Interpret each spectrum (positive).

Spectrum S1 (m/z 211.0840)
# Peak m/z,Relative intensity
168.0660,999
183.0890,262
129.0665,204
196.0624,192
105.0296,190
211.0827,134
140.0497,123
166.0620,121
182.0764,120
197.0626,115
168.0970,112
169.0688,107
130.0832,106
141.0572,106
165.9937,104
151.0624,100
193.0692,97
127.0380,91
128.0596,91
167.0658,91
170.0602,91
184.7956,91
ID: Mass differences fit CO to 183.0890, CH3NO to 166.0620. Elutes at 1.4 min.

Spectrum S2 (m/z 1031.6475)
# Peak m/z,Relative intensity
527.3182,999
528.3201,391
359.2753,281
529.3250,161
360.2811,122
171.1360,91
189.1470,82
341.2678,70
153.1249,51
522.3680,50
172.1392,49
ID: Best ion formula, uncertain: C52H96NaO18+. Some main peaks are unassigned, so the spectrum may be mixed. Elutes at 7.4 min.

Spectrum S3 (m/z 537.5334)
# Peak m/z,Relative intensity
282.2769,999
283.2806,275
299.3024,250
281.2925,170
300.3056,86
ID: Best ion formula, uncertain: C34H69N2O2+. This scan alone may not settle the call. Confidence 0.77. Elutes at 10.8 min.
Peak assignments: m/z 281.2925 C18H37N2+; m/z 282.2769 C18H36NO+; m/z 299.3024 C18H39N2O+
Candidates for C34H68N2O2 [M+H]+, with the chance of each: N-[2-(hexadecanoylamino)ethyl]hexadecanamide, CCCCCCCCCCCCCCCC(=O)NCCNC(=O)CCCCCCCCCCCCCCC: 0.16; 2-hexyl-N-[2-(2-hexyldecanoylamino)ethyl]decanamide, CCCCCCCCC(CCCCCC)C(=O)NCCNC(=O)C(CCCCCC)CCCCCCCC: 0.03; none of these: 0.81

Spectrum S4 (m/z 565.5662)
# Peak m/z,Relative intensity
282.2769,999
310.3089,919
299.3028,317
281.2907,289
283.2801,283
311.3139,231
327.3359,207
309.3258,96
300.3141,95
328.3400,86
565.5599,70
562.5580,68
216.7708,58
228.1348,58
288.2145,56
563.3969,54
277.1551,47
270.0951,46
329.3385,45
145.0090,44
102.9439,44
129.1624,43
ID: [M+H]+ of C36H72N2O2; probably N-[2-(hexadecanoylamino)ethyl]octadecanamide, CCCCCCCCCCCCCCCCCC(=O)NCCNC(=O)CCCCCCCCCCCCCCC or a near isomer. Likely class: Fatty Acyls. This scan alone may not settle the call. Confidence 0.73. Elutes at 10.9 min.
Peak assignments: m/z 129.1624 C9H21+; m/z 282.2769 C18H36NO+; m/z 299.3028 C18H39N2O+; m/z 309.3258 C20H41N2+; m/z 310.3089 C20H40NO+; m/z 327.3359 C20H43N2O+; m/z 565.5599 precursor
Candidates for C36H72N2O2 [M+H]+, with the chance of each: N-[2-(hexadecanoylamino)ethyl]octadecanamide, CCCCCCCCCCCCCCCCCC(=O)NCCNC(=O)CCCCCCCCCCCCCCC: 0.73; none of these: 0.27

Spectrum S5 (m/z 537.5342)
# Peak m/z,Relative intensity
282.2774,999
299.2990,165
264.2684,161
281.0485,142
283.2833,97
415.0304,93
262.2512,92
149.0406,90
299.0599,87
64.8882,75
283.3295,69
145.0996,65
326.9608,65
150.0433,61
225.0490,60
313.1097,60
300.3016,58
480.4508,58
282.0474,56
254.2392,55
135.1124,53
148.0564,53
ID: Likely formula C34H68N2O2 ([M+H]+, ion C34H69N2O2+). Likely class: Fatty Acyls. Confidence 0.75. Elutes at 11.5 min.
Peak assignments: m/z 135.1124 C5H15N2O2+; m/z 145.0996 C11H13+; m/z 262.2512 C18H32N+; m/z 264.2684 C18H34N+; m/z 282.2774 C18H36NO+
Candidates for C34H68N2O2 [M+H]+, with the chance of each: N-[2-(hexadecanoylamino)ethyl]hexadecanamide, CCCCCCCCCCCCCCCC(=O)NCCNC(=O)CCCCCCCCCCCCCCC: 0.38; none of these: 0.62

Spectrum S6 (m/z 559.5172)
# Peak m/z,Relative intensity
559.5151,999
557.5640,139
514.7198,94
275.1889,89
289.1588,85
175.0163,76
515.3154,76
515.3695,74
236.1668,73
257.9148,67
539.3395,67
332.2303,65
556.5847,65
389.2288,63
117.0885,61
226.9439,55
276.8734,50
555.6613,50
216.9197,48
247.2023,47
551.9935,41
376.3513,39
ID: Ion formula C34H68N2NaO2+; adduct and structure open. This ion alone may not settle the call. Elutes at 11.3 min.

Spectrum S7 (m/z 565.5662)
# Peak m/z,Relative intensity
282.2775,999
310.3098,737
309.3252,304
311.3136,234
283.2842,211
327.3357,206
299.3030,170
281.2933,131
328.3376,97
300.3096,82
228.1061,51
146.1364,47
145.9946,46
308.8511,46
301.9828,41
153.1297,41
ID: [M+H]+ of C36H72N2O2; probably N-[2-(hexadecanoylamino)ethyl]octadecanamide, CCCCCCCCCCCCCCCCCC(=O)NCCNC(=O)CCCCCCCCCCCCCCC or a near isomer. Likely class: Fatty Acyls. Confidence 0.75. Elutes at 10.8 min.
Peak assignments: m/z 281.2933 C18H37N2+; m/z 282.2775 C18H36NO+; m/z 299.3030 C18H39N2O+; m/z 309.3252 C20H41N2+; m/z 310.3098 C20H40NO+; m/z 327.3357 C20H43N2O+
Candidates for C36H72N2O2 [M+H]+, with the chance of each: N-[2-(hexadecanoylamino)ethyl]octadecanamide, CCCCCCCCCCCCCCCCCC(=O)NCCNC(=O)CCCCCCCCCCCCCCC: 0.75; none of these: 0.25

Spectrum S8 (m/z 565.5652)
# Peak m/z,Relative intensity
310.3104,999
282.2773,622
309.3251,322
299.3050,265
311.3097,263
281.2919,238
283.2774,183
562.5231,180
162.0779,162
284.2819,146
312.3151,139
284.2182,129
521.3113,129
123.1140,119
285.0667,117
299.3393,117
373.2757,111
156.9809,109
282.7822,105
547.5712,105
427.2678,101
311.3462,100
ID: Best ion formula, uncertain: C36H73N2O2+. Confidence 0.58. Elutes at 10.7 min.
Peak assignments: m/z 281.2919 C18H37N2+; m/z 282.2773 C18H36NO+; m/z 299.3050 C18H39N2O+; m/z 299.3393 C19H43N2+; m/z 309.3251 C20H41N2+; m/z 310.3104 C20H40NO+
Candidates for C36H72N2O2 [M+H]+, with the chance of each: N-[2-(hexadecanoylamino)ethyl]octadecanamide, CCCCCCCCCCCCCCCCCC(=O)NCCNC(=O)CCCCCCCCCCCCCCC: 0.38; N-[4-(hexadecanoylamino)butyl]hexadecanamide, CCCCCCCCCCCCCCCC(=O)NCCCCNC(=O)CCCCCCCCCCCCCCC: 0.03; none of these: 0.59

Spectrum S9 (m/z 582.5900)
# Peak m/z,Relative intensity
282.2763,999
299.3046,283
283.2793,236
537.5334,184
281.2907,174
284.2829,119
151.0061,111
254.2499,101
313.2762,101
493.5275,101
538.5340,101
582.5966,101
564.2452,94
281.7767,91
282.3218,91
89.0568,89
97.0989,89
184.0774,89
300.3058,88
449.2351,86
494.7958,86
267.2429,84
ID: Best ion formula, uncertain: C36H76N3O2+. This ion alone may not settle the call. Confidence 0.76. Elutes at 10.8 min.
Peak assignments: m/z 267.2429 C16H31N2O+; m/z 282.2763 C18H36NO+; m/z 299.3046 C18H39N2O+; m/z 537.5334 C34H69N2O2+; m/z 582.5966 precursor

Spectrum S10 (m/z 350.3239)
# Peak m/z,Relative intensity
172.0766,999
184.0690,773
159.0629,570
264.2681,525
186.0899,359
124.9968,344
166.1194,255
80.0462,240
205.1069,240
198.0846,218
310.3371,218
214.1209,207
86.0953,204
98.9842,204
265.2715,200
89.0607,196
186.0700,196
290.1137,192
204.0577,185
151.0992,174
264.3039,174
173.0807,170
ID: Fragments with one fitting formula: 89.0607 C4H9O2+, 86.0953 C5H12N+. Elutes at 8.1 min.

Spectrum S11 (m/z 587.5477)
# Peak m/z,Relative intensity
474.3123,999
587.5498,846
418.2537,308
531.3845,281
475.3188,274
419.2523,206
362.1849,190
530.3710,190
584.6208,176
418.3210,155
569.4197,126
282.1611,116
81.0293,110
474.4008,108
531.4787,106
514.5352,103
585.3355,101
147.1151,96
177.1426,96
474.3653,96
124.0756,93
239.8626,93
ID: Best ion formula, uncertain: C36H72N2NaO2+. This ion alone may not settle the call. Some main peaks are unassigned, so the spectrum may be mixed. Elutes at 11.8 min.

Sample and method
Organism listed for the study: Homo sapiens
Instrument: maXis
Preparation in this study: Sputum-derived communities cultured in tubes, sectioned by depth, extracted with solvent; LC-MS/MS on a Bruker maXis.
Sample metadata: material: sputum culture section
Project: 3D WinCF Tubes
